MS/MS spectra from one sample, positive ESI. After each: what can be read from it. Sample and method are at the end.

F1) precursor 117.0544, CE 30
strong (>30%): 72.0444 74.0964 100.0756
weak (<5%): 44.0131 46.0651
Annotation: Likely formula C5H8O3 ([M+H]+, ion C5H9O3+). Much of the strong signal is not assigned to this ion.

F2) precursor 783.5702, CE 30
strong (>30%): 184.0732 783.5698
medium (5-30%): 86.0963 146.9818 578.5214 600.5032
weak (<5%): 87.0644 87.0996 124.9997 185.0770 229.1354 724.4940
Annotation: Composition C42H82NNaO8P+; not identified further. Likely class: Glycerophospholipids. What was isolated is the M+1 isotope of that ion.

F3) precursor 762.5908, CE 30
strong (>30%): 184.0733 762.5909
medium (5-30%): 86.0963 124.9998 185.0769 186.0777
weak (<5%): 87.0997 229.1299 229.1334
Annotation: Probably PC 34:1, C42H82NO8P, as [M+H]+. What was isolated is the M+2 isotope of that ion.

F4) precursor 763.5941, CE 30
strong (>30%): 184.0733 [C5H15NO4P+] 763.5955 [C41H84N2O8P+ (precursor)]
medium (5-30%): 86.0963 [C5H12N+] 124.9998 [C2H6O4P+] 185.0769 186.0777
weak (<5%): 87.0997 229.1268 229.1299 229.1337
Annotation: Best ion formula, uncertain: C41H84N2O8P+.

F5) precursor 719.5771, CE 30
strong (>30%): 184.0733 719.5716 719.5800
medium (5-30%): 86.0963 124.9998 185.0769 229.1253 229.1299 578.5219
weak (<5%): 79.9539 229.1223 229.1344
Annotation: Lipid PC O-32:1 (C40H80NO7P, [M+H]+); chains and positions are not fixed. What was isolated is the M+1 isotope of that ion.

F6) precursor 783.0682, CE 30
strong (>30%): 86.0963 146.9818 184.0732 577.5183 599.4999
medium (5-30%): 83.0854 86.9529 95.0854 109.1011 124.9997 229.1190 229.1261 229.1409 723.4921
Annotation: Fragments with one fitting formula: 109.1011 C8H13+, 95.0854 C7H11+, 86.0963 C5H12N+, 83.0854 C6H11+.

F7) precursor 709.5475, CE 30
strong (>30%): 184.0733 [C5H15NO4P+] 185.0771 709.5474 [C37H78N2O8P+ (precursor)]
medium (5-30%): 86.0963 [C5H12N+] 124.9997 [C2H6O4P+] 186.0778 229.1126 229.1365
Annotation: Best ion formula, uncertain: C37H78N2O8P+. This ion alone may not settle the call.

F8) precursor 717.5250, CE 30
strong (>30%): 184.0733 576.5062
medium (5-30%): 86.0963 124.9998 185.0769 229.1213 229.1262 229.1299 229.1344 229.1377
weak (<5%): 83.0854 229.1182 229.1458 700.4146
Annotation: Composition C39H75NO8P+; not identified further. Likely class: Glycerophospholipids. What was isolated is the M+1 isotope of that ion.

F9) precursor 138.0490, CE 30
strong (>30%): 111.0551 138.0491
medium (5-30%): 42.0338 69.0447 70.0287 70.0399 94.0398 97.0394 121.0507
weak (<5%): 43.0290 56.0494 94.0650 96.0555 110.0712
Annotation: No annotation.

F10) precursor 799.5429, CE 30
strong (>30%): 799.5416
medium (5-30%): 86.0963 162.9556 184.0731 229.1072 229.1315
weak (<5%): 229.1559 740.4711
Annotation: Precursor loses C3H9N to 740.4711. Fragments with one fitting formula: 86.0963 C5H12N+.

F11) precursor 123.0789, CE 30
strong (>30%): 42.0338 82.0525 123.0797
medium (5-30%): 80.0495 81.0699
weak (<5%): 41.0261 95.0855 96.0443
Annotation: Fragments with one fitting formula: 81.0699 C6H9+, 80.0495 C5H6N+.

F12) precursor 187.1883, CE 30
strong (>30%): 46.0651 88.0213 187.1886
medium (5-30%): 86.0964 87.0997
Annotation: Likely formula C11H23NO ([M+H]+, ion C11H24NO+). What was isolated is the M+1 isotope of that ion.

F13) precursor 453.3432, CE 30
strong (>30%): 229.1250 453.3430 [C24H45N4O4+ (precursor)]
medium (5-30%): 96.0806 [C6H10N+] 114.0912 [C6H12NO+] 209.1649 [C12H21N2O+] 229.1182 229.1301 229.1341 229.1407 229.1449 322.2487 [C18H32N3O2+] 435.3328 [C24H43N4O3+ loss of H2O]
weak (<5%): 113.1072 [C6H13N2+] 228.1586 [C12H22NO3+]
Annotation: Best ion formula, uncertain: C24H45N4O4+.

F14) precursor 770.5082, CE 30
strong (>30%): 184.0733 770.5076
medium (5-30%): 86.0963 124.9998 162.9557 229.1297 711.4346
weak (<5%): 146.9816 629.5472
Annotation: Precursor loses C3H9N to 711.4346. Fragments with one fitting formula: 86.0963 C5H12N+.

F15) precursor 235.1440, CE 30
strong (>30%): 190.0862 [C11H12NO2+ loss of C2H7N] 235.1441 [C13H19N2O2+ (precursor)]
medium (5-30%): 58.0651 [C3H8N+] 73.0283 [C3H5O2+] 162.0549 [C9H8NO2+ loss of C4H11N] 162.0913 [C10H12NO+ loss of C3H7NO] 229.1204 229.1220 229.1254 229.1352 229.1378 229.1414
weak (<5%): 57.0698 [C4H9+] 89.0596
Annotation: Likely formula C13H18N2O2 ([M+H]+, ion C13H19N2O2+).
